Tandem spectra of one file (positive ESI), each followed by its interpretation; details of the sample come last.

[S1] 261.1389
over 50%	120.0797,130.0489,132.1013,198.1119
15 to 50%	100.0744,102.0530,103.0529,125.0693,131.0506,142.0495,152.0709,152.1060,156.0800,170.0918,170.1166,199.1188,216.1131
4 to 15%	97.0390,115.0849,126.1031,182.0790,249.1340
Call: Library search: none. Formula: undetermined. Low-mass fragments fit 115.0849 C5H11N2O+, 102.0530 C4H8NO2+. tR 98 s.

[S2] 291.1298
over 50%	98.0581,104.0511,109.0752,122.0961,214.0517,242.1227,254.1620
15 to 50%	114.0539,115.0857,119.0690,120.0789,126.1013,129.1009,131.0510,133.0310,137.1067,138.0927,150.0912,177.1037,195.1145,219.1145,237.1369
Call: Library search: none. Formula: undetermined. Low-mass fragments fit 119.0690 C5H11O3+, 115.0857 C5H11N2O+. tR 105 s.

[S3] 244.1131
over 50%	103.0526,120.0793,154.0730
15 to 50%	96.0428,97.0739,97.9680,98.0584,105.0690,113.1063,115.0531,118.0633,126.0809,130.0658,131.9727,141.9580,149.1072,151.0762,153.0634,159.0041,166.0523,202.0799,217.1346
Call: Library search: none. Formula: undetermined. Low-mass fragments fit 113.1063 C6H13N2+. tR 112 s.

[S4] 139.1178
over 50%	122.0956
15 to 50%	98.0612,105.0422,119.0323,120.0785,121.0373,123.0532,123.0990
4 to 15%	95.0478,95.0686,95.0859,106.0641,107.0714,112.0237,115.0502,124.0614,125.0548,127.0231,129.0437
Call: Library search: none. Formula: undetermined. tR 113 s.

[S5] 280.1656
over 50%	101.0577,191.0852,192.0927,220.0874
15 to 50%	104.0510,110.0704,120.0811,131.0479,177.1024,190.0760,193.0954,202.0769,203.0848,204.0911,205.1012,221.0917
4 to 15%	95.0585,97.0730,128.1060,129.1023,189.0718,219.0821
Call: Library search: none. Formula: undetermined. tR 224 s.

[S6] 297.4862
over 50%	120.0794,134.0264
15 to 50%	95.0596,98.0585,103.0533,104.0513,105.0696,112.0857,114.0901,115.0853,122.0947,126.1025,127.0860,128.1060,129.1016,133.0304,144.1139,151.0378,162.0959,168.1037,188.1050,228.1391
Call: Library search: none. Formula: undetermined. tR 224 s.

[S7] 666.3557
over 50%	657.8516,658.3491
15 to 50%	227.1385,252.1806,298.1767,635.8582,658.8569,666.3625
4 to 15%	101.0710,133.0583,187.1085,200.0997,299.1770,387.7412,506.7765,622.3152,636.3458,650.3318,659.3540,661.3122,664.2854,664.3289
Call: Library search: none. Formula: undetermined. Neutral losses: CH2O to 636.3458. Low-mass fragments fit 101.0710 C4H9N2O+. tR 234 s.

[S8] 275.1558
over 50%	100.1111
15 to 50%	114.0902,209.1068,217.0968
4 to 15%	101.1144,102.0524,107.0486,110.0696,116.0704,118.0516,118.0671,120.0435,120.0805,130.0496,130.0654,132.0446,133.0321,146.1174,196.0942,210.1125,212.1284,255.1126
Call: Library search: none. Ranked ion formulas (unconfirmed): C12H23N2O5+ 0.24. Low-mass fragments fit 116.0704 C5H10NO2+, 100.1111 C6H14N+. tR 243 s.

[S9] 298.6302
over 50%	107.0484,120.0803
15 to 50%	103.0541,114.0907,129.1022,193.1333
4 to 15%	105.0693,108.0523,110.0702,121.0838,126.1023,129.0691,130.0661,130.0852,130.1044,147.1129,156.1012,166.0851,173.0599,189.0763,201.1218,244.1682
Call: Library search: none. Formula: undetermined. tR 243 s.

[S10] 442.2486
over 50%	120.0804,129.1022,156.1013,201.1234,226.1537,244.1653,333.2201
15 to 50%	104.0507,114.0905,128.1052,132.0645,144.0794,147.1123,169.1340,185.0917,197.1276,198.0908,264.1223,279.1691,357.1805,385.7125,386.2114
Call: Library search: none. Formula: undetermined. tR 248 s.

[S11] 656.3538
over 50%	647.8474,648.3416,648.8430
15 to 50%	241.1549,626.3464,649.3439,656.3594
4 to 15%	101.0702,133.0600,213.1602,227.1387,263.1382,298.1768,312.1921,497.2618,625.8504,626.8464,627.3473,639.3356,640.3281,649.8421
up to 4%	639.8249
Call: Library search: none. Formula: undetermined. Neutral losses: CH2O to 626.3464. Low-mass fragments fit 101.0702 C4H9N2O+. tR 252 s.

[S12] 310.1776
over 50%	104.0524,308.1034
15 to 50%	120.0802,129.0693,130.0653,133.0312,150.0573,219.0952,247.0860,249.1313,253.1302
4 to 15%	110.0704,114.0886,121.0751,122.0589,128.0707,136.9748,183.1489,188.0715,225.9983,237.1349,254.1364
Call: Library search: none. Formula: undetermined. tR 254 s.

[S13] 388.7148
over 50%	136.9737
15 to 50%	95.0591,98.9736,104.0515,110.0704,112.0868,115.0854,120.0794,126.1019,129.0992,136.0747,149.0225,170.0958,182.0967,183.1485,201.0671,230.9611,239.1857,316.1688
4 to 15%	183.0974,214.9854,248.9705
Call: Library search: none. Formula: undetermined. Low-mass fragments fit 115.0854 C5H11N2O+. tR 259 s.

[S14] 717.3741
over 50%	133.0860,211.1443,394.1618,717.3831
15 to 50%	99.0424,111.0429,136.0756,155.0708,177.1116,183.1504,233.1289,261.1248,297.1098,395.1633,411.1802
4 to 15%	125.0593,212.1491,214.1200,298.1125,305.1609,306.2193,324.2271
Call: C35H53N6O10+; most likely C35H52N6O10 as [M+H]+. No structure assigned. A better scan would help confirm this. tR 312 s.
Peak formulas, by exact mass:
  111.0429: C6H7O2+
  125.0593: C7H9O2+
  136.0756: C8H10NO+
  155.0708: C8H11O3+
  211.1443: C11H19N2O2+
  717.3831: precursor

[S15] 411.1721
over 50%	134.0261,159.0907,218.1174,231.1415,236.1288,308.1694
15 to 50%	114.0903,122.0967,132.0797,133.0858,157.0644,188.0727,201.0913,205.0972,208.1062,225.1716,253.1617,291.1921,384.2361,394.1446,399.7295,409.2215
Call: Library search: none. Ranked ion formulas (unconfirmed): C23H27N2O3S+ 0.45. Neutral losses: NH3 to 394.1446. Low-mass fragments fit 122.0967 C8H12N+. tR 318 s.

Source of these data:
Organism: Photorhabdus or Xenorhabdus
Instrument: impact
Preparation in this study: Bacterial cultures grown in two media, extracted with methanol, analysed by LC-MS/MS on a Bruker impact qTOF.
This injection: method: Bruker impact qTOF LC-MS/MS; material: bacterial culture extract; extract: methanol
Title: PhotoXeno Thai screen
